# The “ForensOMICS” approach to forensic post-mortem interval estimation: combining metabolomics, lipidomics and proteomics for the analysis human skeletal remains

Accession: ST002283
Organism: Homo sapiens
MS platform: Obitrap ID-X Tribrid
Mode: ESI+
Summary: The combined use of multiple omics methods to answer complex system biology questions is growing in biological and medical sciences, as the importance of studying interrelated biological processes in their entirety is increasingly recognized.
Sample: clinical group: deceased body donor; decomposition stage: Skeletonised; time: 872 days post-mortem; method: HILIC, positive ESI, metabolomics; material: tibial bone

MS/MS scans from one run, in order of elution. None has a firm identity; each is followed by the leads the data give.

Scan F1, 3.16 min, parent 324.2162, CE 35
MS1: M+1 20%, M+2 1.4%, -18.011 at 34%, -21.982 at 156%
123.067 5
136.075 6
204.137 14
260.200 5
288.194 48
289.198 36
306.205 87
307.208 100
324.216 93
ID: Mass differences fit H2O to 306.205, 2 H2O to 288.194. Fragments: 306.205 C18H28NO3+, 288.194 C18H26NO2+, 204.137 C13H18NO+, 136.075 C8H10NO+. C18H30NO4+; most likely C18H29NO4 as [M+H]+. No structure assigned. (p = 0.96).
Candidates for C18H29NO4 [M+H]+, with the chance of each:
  15% Cc1nc(CCCCCCC(O)CCCCC(=O)O)ccc1O (in silico)
  85% other

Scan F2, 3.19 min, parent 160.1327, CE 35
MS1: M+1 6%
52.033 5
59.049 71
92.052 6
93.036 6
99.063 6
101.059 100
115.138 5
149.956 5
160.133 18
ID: Mass differences fit C3H9N to 101.059. Fragments: 101.059 C5H9O2+, 59.049 C3H7O+. [M]+ of C8H18NO2; best candidate, uncertain: Carpronium, COC(=O)CCC[N+](C)(C)C. (p = 0.53).
Candidates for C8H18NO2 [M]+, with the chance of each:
  53% Carpronium, COC(=O)CCC[N+](C)(C)C
  4% methacholine, CC(=O)OC(C)C[N+](C)(C)C
  43% other

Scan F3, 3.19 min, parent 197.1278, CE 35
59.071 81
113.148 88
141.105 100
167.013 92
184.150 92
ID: C10H17N2O2+; most likely C10H16N2O2 as [M+H]+. No structure assigned. Much of the strong signal is not assigned to this ion.

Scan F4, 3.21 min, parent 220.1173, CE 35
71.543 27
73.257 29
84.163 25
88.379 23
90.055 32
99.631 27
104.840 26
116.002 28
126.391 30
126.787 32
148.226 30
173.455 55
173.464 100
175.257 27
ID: Ion formula C9H18NO5+; adduct and structure open. This scan alone may not settle the call. Much of the strong signal is not assigned to this ion.

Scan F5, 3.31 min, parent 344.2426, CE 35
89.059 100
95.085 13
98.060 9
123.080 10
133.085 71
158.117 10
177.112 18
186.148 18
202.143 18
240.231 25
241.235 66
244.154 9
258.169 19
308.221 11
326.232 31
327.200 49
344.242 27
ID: Mass differences fit H2O to 326.232. Ion formula C18H34NO5+; adduct and structure open. This scan alone may not settle the call. (p = 0.93) The spectrum may be mixed.

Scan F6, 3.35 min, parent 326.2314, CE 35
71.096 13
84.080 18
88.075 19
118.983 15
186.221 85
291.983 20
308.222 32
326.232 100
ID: Peaks explained: 186.221 C12H28N+, 88.075 C4H10NO+, 84.080 C5H10N+. Best ion formula, uncertain: C18H32NO4+. (p = 0.74) The spectrum may be mixed.
Candidates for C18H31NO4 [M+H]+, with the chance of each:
  42% CC1CC2OC(=O)C(CN(C)CCO)C2CC2(C)C(O)CCC12
  4% CC1CC2OC(=O)C(CNCCCO)C2CC2(C)C(O)CCC12
  3% CC(O)CNCC1C(=O)OC2CC(C)C3CCC(O)C3(C)CC21
  51% other

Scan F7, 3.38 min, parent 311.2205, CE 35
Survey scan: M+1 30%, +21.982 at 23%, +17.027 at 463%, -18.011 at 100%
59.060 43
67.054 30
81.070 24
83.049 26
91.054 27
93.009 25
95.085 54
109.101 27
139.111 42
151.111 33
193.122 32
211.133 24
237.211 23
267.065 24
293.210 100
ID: Mass differences fit H2O to 293.210. Main product ions: 293.210 C18H29O3+, 193.122 C12H17O2+, 151.111 C10H15O+, 139.111 C9H15O+, 95.085 C7H11+, 67.054 C5H7+. Best ion formula, uncertain: C18H31O4+. (p = 0.79)

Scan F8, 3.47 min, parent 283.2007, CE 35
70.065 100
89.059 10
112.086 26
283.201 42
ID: Best ion formula, uncertain: C15H27N2O3+. (p = 0.51) The spectrum may be mixed.

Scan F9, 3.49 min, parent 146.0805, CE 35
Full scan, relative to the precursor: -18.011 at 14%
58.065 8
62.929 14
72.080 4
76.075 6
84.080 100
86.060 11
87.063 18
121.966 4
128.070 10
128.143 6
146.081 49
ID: Mass differences fit C2H4O2 to 86.060. C6H12NO3+; most likely C6H11NO3 as [M+H]+. No structure assigned. (p = 0.85)

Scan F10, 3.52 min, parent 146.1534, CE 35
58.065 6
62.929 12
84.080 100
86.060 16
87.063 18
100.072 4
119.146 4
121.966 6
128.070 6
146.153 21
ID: [M+H]+ of C8H19NO; a weak lead is 2-(Diisopropylamino)ethanol, CC(C)N(CCO)C(C)C or something close to it. Likely class: Organonitrogen compounds. This scan alone may not settle the call. (p = 0.56) The spectrum may be mixed.
Candidates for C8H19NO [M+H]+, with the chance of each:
  41% 2-(Diisopropylamino)ethanol, CC(C)N(CCO)C(C)C
  59% other

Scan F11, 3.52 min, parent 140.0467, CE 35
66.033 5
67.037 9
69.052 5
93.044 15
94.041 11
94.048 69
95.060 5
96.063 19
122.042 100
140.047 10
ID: Formula: undetermined. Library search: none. The spectrum may be mixed.

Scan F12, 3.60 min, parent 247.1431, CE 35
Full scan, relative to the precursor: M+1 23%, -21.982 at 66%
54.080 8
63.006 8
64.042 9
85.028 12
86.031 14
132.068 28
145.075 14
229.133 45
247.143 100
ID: Mass differences fit H2O to 229.133. Fragment formulas: 229.133 C14H17N2O+, 145.075 C9H9N2+. Best ion formula, uncertain: C14H19N2O2+. (p = 0.74)

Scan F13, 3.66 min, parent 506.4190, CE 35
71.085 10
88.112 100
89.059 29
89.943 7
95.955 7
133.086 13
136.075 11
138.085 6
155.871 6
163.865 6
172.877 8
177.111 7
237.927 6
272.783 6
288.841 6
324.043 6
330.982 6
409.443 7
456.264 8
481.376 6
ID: Fragments: 136.075 C8H10NO+, 88.112 C5H14N+, 71.085 C5H11+. Best ion formula, uncertain: C31H56NO4+. (p = 0.67) The spectrum may be mixed.

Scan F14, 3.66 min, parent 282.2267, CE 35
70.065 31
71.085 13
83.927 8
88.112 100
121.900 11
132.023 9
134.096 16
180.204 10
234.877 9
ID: Formula: undetermined. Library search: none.

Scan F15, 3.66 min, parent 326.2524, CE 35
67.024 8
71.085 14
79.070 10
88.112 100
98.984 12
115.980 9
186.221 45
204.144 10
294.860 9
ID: Best ion formula, uncertain: C15H36NO6+. This ion alone may not settle the call. (p = 0.80) The spectrum may be mixed.
